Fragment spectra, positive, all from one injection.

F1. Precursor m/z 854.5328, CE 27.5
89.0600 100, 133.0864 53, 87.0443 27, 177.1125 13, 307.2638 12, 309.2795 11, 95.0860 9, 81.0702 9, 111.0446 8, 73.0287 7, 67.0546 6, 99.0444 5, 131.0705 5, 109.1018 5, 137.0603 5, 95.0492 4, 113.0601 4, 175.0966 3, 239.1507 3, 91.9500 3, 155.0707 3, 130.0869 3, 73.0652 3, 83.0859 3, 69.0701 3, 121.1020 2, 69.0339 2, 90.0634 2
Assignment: Fragments with one fitting formula: 95.0860 C7H11+, 89.0600 C4H9O2+, 87.0443 C4H7O2+, 81.0702 C6H9+, 73.0287 C3H5O2+, 67.0546 C5H7+. Possible markers: 89.0600 (polyethylene glycol unit). Formula: undetermined. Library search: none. It comes off at 161 s.

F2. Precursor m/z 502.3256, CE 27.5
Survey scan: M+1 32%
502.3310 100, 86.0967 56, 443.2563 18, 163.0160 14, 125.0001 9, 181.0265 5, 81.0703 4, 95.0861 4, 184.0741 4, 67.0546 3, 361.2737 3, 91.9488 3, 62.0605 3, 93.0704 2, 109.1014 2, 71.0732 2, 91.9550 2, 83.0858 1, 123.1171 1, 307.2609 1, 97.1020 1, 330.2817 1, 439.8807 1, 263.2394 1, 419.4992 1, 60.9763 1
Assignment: Ion C26H49NO6P+, likely [M+H]+ of C26H48NO6P; structure open. Likely class: Glycerophospholipids. It comes off at 161 s.
Peak formulas, by exact mass: 62.0605 = C2H8NO+; 67.0546 = C5H7+; 81.0703 = C6H9+; 86.0967 = C5H12N+; 93.0704 = C7H9+; 95.0861 = C7H11+; 125.0001 = C2H6O4P+; 163.0160 = C5H8O4P+; 181.0265 = C5H10O5P+; 184.0741 = C5H15NO4P+; 361.2737 = C23H37O3+ (loss of C3H12NO3P); 443.2563 = C23H40O6P+ (loss of C3H9N); 502.3310 = precursor

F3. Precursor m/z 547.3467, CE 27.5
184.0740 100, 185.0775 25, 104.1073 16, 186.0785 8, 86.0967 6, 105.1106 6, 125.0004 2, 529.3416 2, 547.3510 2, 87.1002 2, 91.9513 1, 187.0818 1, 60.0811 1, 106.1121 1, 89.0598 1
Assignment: Fragments with one fitting formula: 104.1073 C5H14NO+, 86.0967 C5H12N+. Possible markers: 104.1073 (choline). Formula: undetermined. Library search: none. It comes off at 161 s.

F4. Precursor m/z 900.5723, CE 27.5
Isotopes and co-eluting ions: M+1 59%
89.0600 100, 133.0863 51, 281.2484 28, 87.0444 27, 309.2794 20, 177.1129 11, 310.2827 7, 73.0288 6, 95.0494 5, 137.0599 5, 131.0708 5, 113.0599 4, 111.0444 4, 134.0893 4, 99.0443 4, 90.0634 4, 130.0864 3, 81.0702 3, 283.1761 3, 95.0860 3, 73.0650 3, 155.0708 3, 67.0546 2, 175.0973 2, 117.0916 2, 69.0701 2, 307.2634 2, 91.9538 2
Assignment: Fragments with one fitting formula: 89.0600 C4H9O2+, 87.0444 C4H7O2+, 73.0288 C3H5O2+. Possible markers: 89.0600 (polyethylene glycol unit). Formula: undetermined. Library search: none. It comes off at 165 s.

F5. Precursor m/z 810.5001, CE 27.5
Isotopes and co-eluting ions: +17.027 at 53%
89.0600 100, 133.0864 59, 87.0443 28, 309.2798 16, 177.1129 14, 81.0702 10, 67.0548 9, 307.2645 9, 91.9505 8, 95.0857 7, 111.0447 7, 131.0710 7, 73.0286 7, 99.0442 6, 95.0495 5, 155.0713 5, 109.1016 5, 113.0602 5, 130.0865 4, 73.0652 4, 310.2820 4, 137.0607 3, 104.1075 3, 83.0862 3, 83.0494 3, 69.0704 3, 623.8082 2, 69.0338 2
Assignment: Fragments with one fitting formula: 109.1016 C8H13+, 95.0857 C7H11+, 89.0600 C4H9O2+, 87.0443 C4H7O2+, 81.0702 C6H9+, 73.0286 C3H5O2+, 67.0548 C5H7+. Possible markers: 89.0600 (polyethylene glycol unit). Formula: undetermined. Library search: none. It comes off at 165 s.

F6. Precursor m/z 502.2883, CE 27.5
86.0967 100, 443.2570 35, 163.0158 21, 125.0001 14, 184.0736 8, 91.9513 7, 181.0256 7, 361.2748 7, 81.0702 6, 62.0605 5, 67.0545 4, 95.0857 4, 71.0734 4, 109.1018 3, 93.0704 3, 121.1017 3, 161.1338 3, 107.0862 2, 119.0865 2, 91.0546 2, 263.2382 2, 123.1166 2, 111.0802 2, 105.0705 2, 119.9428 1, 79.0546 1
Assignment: Ion formula probably C25H45NO7P+. The spectrum may be mixed. It comes off at 166 s.
Peak formulas, by exact mass: 62.0605 = C2H8NO+; 67.0545 = C5H7+; 81.0702 = C6H9+; 86.0967 = C5H12N+; 95.0857 = C7H11+; 125.0001 = C2H6O4P+; 163.0158 = C5H8O4P+; 181.0256 = C5H10O5P+; 184.0736 = C5H15NO4P+; 361.2748 = C23H37O3+ (loss of C2H8NO4P); 443.2570 = C23H40O6P+ (loss of C2H5NO)

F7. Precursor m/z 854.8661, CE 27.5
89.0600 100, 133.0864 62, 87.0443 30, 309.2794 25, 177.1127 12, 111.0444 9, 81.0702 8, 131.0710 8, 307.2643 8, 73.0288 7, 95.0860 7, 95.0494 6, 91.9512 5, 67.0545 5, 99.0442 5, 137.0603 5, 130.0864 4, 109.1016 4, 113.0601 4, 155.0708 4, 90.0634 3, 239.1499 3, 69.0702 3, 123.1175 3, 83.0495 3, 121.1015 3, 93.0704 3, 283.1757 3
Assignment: Fragments with one fitting formula: 95.0860 C7H11+, 89.0600 C4H9O2+, 87.0443 C4H7O2+, 81.0702 C6H9+, 73.0288 C3H5O2+. Possible markers: 89.0600 (polyethylene glycol unit). Formula: undetermined. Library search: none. The spectrum may be mixed. It comes off at 166 s.

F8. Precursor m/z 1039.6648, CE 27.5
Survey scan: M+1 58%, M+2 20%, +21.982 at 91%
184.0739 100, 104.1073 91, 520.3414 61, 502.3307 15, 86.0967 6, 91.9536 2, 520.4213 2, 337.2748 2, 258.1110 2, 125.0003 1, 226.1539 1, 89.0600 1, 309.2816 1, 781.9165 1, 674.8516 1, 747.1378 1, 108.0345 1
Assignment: Ion formula probably C52H101N2O14P2+. It comes off at 168 s.
Peak formulas, by exact mass: 86.0967 = C5H12N+; 104.1073 = C5H14NO+; 184.0739 = C5H15NO4P+

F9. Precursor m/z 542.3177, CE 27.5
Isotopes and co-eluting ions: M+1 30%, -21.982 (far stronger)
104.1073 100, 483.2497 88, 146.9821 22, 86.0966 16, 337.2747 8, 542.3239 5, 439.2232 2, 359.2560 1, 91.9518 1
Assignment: Ion C26H50NNaO7P+, likely [M+Na]+ of C26H50NO7P; structure open. Likely class: Glycerophospholipids. It comes off at 168 s.
Peak formulas, by exact mass: 86.0966 = C5H12N+; 104.1073 = C5H14NO+; 146.9821 = C2H5NaO4P+; 483.2497 = C23H41NaO7P+ (loss of C3H9N); 542.3239 = precursor

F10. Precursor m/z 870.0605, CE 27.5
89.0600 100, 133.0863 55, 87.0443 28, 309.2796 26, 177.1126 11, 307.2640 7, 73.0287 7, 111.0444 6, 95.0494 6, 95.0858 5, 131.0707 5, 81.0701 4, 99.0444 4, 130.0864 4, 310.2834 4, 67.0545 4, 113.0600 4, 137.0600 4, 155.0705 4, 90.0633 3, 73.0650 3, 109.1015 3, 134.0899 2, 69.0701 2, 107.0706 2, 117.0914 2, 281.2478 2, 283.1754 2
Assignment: Fragments with one fitting formula: 95.0858 C7H11+, 89.0600 C4H9O2+, 87.0443 C4H7O2+, 73.0287 C3H5O2+. Possible markers: 89.0600 (polyethylene glycol unit). Formula: undetermined. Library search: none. The spectrum may be mixed. It comes off at 168 s.

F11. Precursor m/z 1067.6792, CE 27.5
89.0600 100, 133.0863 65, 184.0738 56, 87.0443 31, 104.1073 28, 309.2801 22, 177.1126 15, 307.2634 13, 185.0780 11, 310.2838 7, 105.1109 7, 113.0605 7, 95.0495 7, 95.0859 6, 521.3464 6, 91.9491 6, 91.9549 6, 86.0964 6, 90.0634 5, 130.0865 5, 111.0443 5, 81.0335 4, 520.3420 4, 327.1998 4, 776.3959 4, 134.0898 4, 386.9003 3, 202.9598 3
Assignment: Fragments with one fitting formula: 104.1073 C5H14NO+, 95.0859 C7H11+, 89.0600 C4H9O2+, 87.0443 C4H7O2+, 86.0964 C5H12N+. Possible markers: 104.1073 (choline), 89.0600 (polyethylene glycol unit). Formula: undetermined. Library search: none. The spectrum may be mixed. It comes off at 168 s.

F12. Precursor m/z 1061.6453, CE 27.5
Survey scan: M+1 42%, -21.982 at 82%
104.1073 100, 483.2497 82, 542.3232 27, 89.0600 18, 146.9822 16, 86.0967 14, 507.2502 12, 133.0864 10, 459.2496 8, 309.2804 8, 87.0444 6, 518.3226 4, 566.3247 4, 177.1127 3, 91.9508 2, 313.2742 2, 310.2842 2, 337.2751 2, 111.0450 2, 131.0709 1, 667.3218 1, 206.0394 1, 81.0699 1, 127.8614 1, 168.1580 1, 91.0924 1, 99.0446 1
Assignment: A weak lead: LPC 18:2, C26H50NO7P, [2M+Na]+. This ion alone may not settle the call. It comes off at 170 s.
Peak formulas, by exact mass: 86.0967 = C5H12N+; 87.0444 = C4H7O2+; 104.1073 = C5H14NO+; 146.9822 = C2H5NaO4P+; 309.2804 = C20H37O2+

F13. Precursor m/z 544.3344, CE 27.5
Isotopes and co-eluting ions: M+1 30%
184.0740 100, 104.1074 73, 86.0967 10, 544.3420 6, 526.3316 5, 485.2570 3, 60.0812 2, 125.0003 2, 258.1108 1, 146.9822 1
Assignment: A weak lead: LPC 20:4, C28H50NO7P, [M+H]+. It comes off at 170 s.
Peak formulas, by exact mass: 86.0967 = C5H12N+; 104.1074 = C5H14NO+; 184.0740 = C5H15NO4P+; 526.3316 = C28H49NO6P+ (loss of H2O); 544.3420 = precursor

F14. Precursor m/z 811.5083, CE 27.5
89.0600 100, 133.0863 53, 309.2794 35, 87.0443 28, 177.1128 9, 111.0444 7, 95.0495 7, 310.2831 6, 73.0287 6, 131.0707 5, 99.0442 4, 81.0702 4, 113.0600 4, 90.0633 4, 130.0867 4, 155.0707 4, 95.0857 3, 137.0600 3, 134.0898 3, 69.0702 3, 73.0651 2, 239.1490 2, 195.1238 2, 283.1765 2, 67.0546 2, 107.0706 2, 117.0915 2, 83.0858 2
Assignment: Fragments with one fitting formula: 89.0600 C4H9O2+, 87.0443 C4H7O2+, 73.0287 C3H5O2+. Possible markers: 89.0600 (polyethylene glycol unit). Formula: undetermined. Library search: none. The spectrum may be mixed. It comes off at 170 s.

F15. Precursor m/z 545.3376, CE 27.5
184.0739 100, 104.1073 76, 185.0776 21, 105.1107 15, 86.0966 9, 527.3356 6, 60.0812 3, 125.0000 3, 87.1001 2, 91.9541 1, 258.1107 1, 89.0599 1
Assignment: A weak lead: LPC 20:4, C28H50NO7P, [M+H]+. The selected precursor is its M+1 isotope peak. It comes off at 171 s.

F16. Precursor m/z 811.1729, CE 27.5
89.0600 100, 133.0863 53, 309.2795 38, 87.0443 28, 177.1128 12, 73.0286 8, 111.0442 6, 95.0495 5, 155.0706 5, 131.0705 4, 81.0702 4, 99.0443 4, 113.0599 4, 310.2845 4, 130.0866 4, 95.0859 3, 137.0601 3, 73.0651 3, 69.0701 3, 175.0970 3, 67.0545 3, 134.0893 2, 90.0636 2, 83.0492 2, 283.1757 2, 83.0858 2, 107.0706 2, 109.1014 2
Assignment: Fragments with one fitting formula: 89.0600 C4H9O2+, 87.0443 C4H7O2+, 73.0286 C3H5O2+. Possible markers: 89.0600 (polyethylene glycol unit). Formula: undetermined. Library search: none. The spectrum may be mixed. It comes off at 171 s.

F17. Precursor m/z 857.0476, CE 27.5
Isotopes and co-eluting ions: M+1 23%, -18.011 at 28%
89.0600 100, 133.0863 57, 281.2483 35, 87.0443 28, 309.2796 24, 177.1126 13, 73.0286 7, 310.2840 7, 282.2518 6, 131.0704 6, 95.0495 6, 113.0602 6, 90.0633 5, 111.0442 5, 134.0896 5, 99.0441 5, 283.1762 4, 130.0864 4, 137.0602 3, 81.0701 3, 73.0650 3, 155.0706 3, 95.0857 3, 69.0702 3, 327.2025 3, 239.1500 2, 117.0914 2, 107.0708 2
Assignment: Fragments with one fitting formula: 89.0600 C4H9O2+, 87.0443 C4H7O2+, 73.0286 C3H5O2+. Possible markers: 89.0600 (polyethylene glycol unit). Formula: undetermined. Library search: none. It comes off at 171 s.

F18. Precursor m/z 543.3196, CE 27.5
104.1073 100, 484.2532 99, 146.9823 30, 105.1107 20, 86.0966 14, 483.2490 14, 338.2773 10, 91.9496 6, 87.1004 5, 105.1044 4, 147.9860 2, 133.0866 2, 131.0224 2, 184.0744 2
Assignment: A weak lead: LPC 18:2, C26H50NO7P, [M+Na]+. The selected precursor is its M+1 isotope peak. It comes off at 173 s.

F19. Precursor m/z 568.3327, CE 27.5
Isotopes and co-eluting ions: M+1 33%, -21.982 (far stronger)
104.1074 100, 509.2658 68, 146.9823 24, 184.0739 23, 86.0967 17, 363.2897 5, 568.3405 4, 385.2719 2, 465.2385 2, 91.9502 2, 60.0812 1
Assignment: Ion C28H52NNaO7P+, likely [M+Na]+ of C28H52NO7P; structure open. It comes off at 173 s.
Peak formulas, by exact mass: 86.0967 = C5H12N+; 104.1074 = C5H14NO+; 146.9823 = C2H5NaO4P+; 509.2658 = C25H43NaO7P+ (loss of C3H9N); 568.3405 = precursor

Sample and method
Organism or sample type: Mus musculus
MS platform: Thermo Q Exactive Orbitrap
Medium: control diet
Material: blood plasma
Treatment: vehicle
This injection: sample source: Plasma; diet: ctrl; chromatography: Reversed phase; Thermo Acclaim C30 (150 x 2.1mm,3um)
Project: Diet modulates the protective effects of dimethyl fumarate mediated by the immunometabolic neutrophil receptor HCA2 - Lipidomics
